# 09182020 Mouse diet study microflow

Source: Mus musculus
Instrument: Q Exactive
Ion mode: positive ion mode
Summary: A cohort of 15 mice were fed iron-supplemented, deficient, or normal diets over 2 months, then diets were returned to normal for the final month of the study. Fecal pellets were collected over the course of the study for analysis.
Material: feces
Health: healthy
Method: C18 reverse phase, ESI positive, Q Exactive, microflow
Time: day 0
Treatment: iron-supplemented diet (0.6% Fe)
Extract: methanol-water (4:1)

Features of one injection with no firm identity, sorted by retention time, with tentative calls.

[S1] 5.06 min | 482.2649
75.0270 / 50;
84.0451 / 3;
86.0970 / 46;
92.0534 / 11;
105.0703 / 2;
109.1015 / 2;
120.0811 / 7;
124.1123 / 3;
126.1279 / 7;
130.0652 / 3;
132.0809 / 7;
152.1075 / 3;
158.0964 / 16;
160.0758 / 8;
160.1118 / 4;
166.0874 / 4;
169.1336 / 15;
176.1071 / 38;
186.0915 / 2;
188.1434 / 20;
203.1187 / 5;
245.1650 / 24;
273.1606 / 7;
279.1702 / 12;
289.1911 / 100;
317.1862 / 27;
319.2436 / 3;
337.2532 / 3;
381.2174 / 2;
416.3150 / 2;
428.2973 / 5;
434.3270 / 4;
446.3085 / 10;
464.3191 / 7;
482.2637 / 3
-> Low-mass fragments fit 169.1336 C9H17N2O+, 158.0964 C11H12N+, 132.0809 C9H10N+, 126.1279 C8H16N+, 120.0811 C8H10N+, 86.0970 C5H12N+.

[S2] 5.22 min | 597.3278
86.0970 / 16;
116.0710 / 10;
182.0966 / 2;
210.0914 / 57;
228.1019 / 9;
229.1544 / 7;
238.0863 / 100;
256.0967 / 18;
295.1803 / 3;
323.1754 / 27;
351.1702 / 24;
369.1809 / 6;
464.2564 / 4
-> Candidate ion formulas, none certain: C32H45N4O7+ (90% of fragment height). Low-mass fragments fit 116.0710 C5H10NO2+, 86.0970 C5H12N+.

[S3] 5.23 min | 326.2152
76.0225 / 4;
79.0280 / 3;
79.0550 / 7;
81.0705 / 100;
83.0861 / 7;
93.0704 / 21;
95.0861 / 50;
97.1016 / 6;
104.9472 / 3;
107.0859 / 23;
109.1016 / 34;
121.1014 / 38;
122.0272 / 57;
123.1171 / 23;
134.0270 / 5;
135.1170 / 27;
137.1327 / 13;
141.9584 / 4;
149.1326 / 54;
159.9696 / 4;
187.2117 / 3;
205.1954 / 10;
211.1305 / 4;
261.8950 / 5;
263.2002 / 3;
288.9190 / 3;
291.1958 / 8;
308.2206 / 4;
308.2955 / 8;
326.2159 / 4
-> Tentatively S-farnesylcysteine, CC(C)=CCCC(C)=CCCC(C)=CCSCC(N)C(=O)O (C18H31NO2S, [M+H]+). Class: Prenol lipids. Estimated probability 0.69.
Peak formulas, by exact mass: 79.0550 C6H7+; 81.0705 C6H9+; 83.0861 C6H11+; 93.0704 C7H9+; 95.0861 C7H11+; 97.1016 C7H13+; 107.0859 C8H11+; 109.1016 C8H13+; 122.0272 C3H8NO2S+; 123.1171 C9H15+; 134.0270 C4H8NO2S+; 135.1170 C10H15+; 137.1327 C10H17+; 149.1326 C11H17+; 205.1954 C15H25+; 326.2159 C18H32NO2S+ (precursor)
Chance of each structure for C18H31NO2S [M+H]+: S-farnesylcysteine, CC(C)=CCCC(C)=CCCC(C)=CCSCC(N)C(=O)O, p=69%; CC(C)=CCCC(C)=CCCC(C)=CCNC(CS)C(=O)O, p=8%; something else, p=23%

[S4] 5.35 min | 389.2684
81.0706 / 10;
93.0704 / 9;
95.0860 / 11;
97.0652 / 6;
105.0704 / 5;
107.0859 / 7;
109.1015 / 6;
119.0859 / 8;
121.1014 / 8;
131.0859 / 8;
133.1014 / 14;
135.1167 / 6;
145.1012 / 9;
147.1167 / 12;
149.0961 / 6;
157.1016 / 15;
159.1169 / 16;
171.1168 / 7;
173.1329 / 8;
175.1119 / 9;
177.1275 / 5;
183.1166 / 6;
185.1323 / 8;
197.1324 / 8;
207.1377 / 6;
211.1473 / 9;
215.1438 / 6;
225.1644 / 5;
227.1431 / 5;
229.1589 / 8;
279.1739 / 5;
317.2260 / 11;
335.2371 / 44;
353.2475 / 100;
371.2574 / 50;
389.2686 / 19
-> Likely CC(CCC(=O)O)C1CCC2C3C(O)C(O)C4CC(O)CCC4(C)C3CC(O)C12C or a close isomer (C24H40O6, [M+H-2H2O]+). Class: Steroids and steroid derivatives. Estimated probability 0.82.
Peak formulas, by exact mass: 81.0706 C6H9+; 93.0704 C7H9+; 95.0860 C7H11+; 97.0652 C6H9O+; 105.0704 C8H9+; 107.0859 C8H11+; 109.1015 C8H13+; 119.0859 C9H11+; 131.0859 C10H11+; 133.1014 C10H13+; 135.1167 C10H15+; 145.1012 C11H13+; 147.1167 C11H15+; 149.0961 C10H13O+; 157.1016 C12H13+; 159.1169 C12H15+; 171.1168 C13H15+; 173.1329 C13H17+; 175.1119 C12H15O+; 177.1275 C12H17O+; 183.1166 C14H15+; 185.1323 C14H17+; 197.1324 C15H17+; 207.1377 C13H19O2+; 215.1438 C15H19O+; 225.1644 C17H21+; 227.1431 C16H19O+; 229.1589 C16H21O+; 335.2371 C24H31O+ loss of 3 H2O; 353.2475 C24H33O2+ loss of 2 H2O; 389.2686 C24H37O4+ (precursor)
Chance of each structure: 3beta,7alpha,12alpha-Trihydroxychol-5-en-24-oic Acid, CC(CCC(=O)O)C1CCC2C3C(O)C=C4CC(O)CCC4(C)C3CC(O)C12C as [M+H-H2O]+, p=11%; CC(CCC(=O)O)C1CCC2C3C(O)C(O)C4CC(O)CCC4(C)C3CC(O)C12C as [M+H-2H2O]+, p=5%; CC(CCC(=O)O)C1CCC2C3C(=O)C(O)C4CC(O)CCC4(C)C3CCC12C as [M+H-H2O]+, p=4%; something else, p=80%

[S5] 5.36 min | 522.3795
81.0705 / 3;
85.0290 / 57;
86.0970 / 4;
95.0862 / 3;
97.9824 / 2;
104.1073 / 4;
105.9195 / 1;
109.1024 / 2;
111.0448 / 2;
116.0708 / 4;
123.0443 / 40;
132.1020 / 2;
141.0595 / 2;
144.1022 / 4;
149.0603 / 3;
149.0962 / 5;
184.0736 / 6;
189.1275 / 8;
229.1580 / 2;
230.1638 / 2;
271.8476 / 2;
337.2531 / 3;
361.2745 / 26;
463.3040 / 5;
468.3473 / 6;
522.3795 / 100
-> Low-mass fragments fit 149.0962 C10H13O+, 144.1022 C7H14NO2+, 123.0443 C7H7O2+, 116.0708 C5H10NO2+, 104.1073 C5H14NO+, 95.0862 C7H11+, 86.0970 C5H12N+, 85.0290 C4H5O2+, 81.0705 C6H9+.

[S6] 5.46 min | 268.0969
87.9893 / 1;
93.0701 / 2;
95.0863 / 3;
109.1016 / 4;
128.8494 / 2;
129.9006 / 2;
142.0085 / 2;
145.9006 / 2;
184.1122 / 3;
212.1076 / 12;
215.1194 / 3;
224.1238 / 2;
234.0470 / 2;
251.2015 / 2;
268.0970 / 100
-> The ion is C16H14NO3+.

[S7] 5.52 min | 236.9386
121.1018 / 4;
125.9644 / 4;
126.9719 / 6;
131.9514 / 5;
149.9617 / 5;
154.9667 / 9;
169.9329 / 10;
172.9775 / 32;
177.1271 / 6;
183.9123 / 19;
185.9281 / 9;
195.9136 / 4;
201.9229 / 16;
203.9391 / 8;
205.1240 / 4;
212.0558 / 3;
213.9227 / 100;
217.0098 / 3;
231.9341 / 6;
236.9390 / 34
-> Reads as inorganic or metal-containing ion. Estimated probability 0.80.

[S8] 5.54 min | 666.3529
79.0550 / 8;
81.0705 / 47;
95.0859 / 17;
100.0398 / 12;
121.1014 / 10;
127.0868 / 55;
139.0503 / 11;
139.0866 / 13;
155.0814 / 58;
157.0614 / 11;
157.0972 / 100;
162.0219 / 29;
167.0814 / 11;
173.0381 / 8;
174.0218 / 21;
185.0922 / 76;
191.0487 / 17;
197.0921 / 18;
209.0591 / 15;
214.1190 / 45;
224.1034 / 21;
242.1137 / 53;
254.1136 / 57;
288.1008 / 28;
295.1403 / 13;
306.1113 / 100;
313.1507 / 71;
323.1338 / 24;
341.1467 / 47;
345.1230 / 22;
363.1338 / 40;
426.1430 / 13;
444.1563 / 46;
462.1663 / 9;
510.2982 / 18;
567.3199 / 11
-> Low-mass fragments fit 157.0972 C7H13N2O2+, 157.0614 C6H9N2O3+, 139.0866 C7H11N2O+, 139.0503 C6H7N2O2+, 127.0868 C6H11N2O+, 100.0398 C4H6NO2+, 95.0859 C7H11+, 81.0705 C6H9+, 79.0550 C6H7+.

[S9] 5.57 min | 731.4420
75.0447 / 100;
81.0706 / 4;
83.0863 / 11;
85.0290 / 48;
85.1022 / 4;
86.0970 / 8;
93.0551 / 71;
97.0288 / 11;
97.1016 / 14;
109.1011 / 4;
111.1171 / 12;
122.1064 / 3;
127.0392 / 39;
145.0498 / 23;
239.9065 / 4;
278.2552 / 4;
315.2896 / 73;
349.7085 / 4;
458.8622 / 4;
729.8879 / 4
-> Candidate ion formulas, none certain: C34H67O16+ (79% of fragment height). If right, neutral C34H66O16, [M+H]+. If C34H67O16+: peaks explained: 315.2896 C19H39O3+, 145.0498 C6H9O4+, 127.0392 C6H7O3+, 111.1171 C8H15+, 109.1011 C8H13+, 97.1016 C7H13+, 97.0288 C5H5O2+, 93.0551 C3H9O3+, 85.0290 C4H5O2+, 83.0863 C6H11+, 75.0447 C3H7O2+.

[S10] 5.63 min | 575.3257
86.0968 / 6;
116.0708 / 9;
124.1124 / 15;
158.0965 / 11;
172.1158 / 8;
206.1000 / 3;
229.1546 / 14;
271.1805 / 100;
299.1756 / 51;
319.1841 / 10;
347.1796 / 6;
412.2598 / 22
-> Candidate ion formulas, none certain: C30H47N4O5S+ (92% of fragment height). Low-mass fragments fit 158.0965 C11H12N+, 124.1124 C8H14N+, 116.0708 C5H10NO2+, 86.0968 C5H12N+.

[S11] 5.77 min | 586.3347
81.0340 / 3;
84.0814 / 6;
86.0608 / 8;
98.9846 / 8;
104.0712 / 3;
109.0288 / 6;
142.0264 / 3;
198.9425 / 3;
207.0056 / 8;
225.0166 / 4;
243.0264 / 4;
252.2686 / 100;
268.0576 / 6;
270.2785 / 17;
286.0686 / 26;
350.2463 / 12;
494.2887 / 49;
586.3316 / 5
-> Low-mass fragments fit 109.0288 C6H5O2+, 86.0608 C4H8NO+, 84.0814 C5H10N+.

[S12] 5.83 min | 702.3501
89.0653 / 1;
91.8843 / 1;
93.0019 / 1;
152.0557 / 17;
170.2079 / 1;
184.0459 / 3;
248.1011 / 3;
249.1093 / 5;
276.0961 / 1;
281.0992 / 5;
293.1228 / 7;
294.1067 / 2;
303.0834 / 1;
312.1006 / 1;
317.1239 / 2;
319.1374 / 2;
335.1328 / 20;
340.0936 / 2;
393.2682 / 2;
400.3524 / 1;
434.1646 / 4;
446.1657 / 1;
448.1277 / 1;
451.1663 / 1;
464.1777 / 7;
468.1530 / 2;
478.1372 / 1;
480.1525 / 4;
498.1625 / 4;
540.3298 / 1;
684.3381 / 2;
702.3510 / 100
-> C33H53N5NaO8S+; most likely C33H53N5O8S as [M+Na]+. No structure assigned. Estimated probability 0.75.
Peak formulas, by exact mass: 184.0459 C4H10NO7+; 248.1011 C10H15N3NaO3+; 249.1093 C9H17N2O6+; 276.0961 C11H15N3NaO4+; 281.0992 C9H17N2O8+; 293.1228 C11H18N4NaO4+; 303.0834 C11H15N2O8+; 448.1277 C17H23N5NaO6S+; 468.1530 C17H27N5NaO7S+; 478.1372 C18H25N5NaO7S+; 480.1525 C18H27N5NaO7S+; 702.3510 C33H53N5NaO8S+ (precursor)

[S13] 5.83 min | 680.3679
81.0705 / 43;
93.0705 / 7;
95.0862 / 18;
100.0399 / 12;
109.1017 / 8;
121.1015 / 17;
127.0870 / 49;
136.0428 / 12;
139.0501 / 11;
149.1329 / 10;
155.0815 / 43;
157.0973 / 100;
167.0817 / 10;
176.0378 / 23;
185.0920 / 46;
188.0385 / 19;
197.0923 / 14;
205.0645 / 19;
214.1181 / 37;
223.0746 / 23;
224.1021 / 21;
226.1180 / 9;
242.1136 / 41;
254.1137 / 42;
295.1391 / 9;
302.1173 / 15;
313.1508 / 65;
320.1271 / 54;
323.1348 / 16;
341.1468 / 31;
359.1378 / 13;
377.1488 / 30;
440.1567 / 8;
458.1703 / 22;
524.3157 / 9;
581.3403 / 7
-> C33H54N5O8S+; most likely C33H53N5O8S as [M+H]+. No structure assigned. Another ion of the same compound would help confirm this. Estimated probability 0.71.
Peak formulas, by exact mass: 81.0705 C6H9+; 93.0705 C7H9+; 95.0862 C7H11+; 100.0399 C4H6NO2+; 109.1017 C8H13+; 127.0870 C6H11N2O+; 136.0428 C4H10NO2S+; 139.0501 C6H7N2O2+; 149.1329 C11H17+; 155.0815 C7H11N2O2+; 157.0973 C7H13N2O2+; 167.0817 C8H11N2O2+; 176.0378 C6H10NO3S+; 185.0920 C8H13N2O3+; 188.0385 C7H10NO3S+; 197.0923 C9H13N2O3+; 242.1136 C10H16N3O4+; 254.1137 C11H16N3O4+; 295.1391 C12H23O8+; 302.1173 C12H20N3O4S+; 313.1508 C13H21N4O5+; 341.1468 C14H21N4O6+; 377.1488 C14H25N4O6S+; 458.1703 C18H28N5O7S+; 524.3157 C27H46N3O5S+

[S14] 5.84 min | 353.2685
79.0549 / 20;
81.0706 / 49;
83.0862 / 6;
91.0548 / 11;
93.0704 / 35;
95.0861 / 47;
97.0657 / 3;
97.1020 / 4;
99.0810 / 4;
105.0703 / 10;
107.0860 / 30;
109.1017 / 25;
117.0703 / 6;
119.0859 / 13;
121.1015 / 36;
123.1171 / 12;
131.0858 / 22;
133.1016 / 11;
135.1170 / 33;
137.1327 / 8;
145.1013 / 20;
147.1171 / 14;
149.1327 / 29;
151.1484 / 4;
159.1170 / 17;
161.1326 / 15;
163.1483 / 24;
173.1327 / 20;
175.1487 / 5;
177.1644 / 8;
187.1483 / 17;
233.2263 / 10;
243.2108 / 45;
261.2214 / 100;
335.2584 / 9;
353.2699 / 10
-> A weak lead: MG 18:3, C21H36O4, [M+H]+. Estimated probability 0.57.
Peak formulas, by exact mass: 79.0549 C6H7+; 81.0706 C6H9+; 83.0862 C6H11+; 91.0548 C7H7+; 93.0704 C7H9+; 95.0861 C7H11+; 99.0810 C6H11O+; 105.0703 C8H9+; 107.0860 C8H11+; 109.1017 C8H13+; 117.0703 C9H9+; 119.0859 C9H11+; 123.1171 C9H15+; 131.0858 C10H11+; 133.1016 C10H13+; 135.1170 C10H15+; 137.1327 C10H17+; 145.1013 C11H13+; 147.1171 C11H15+; 149.1327 C11H17+; 151.1484 C11H19+; 159.1170 C12H15+; 161.1326 C12H17+; 163.1483 C12H19+; 173.1327 C13H17+; 175.1487 C13H19+; 177.1644 C13H21+; 187.1483 C14H19+; 233.2263 C17H29+; 243.2108 C18H27+; 261.2214 C18H29O+ loss of C3H8O3; 335.2584 C21H35O3+ loss of H2O; 353.2699 C21H37O4+ (precursor)

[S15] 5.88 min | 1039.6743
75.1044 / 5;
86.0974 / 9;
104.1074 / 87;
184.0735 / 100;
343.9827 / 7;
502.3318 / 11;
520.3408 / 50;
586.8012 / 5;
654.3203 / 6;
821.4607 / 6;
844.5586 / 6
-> Best ion formula, uncertain: C52H101N2O14P2+. Class: Glycerophospholipids. Estimated probability 0.84.
Peak formulas, by exact mass: 86.0974 C5H12N+; 104.1074 C5H14NO+; 184.0735 C5H15NO4P+; 654.3203 C29H54NO11P2+

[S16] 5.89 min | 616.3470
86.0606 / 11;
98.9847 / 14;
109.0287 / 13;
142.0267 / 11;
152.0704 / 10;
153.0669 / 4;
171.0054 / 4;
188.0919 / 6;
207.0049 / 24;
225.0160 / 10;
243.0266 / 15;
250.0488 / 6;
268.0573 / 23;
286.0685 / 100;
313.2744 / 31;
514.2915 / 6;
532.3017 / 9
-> C27H55NO12P+; most likely C27H54NO12P as [M+H]+. No structure assigned. Estimated probability 0.83.
Peak formulas, by exact mass: 86.0606 C4H8NO+; 98.9847 H4O4P+; 109.0287 C6H5O2+; 142.0267 C2H9NO4P+; 152.0704 C8H10NO2+; 171.0054 C3H8O6P+; 188.0919 C8H14NO4+; 225.0160 C6H10O7P+; 243.0266 C6H12O8P+; 250.0488 C8H13NO6P+; 286.0685 C8H17NO8P+; 313.2744 C19H37O3+
Chance of each structure for C27H54NO12P [M+H]+: CCCCCCCCCCCCCCCC(=O)OCC(O)COC1OC(COP(=O)(O)OCCN)C(O)C(O)C1O (in silico), p=17%; something else, p=83%
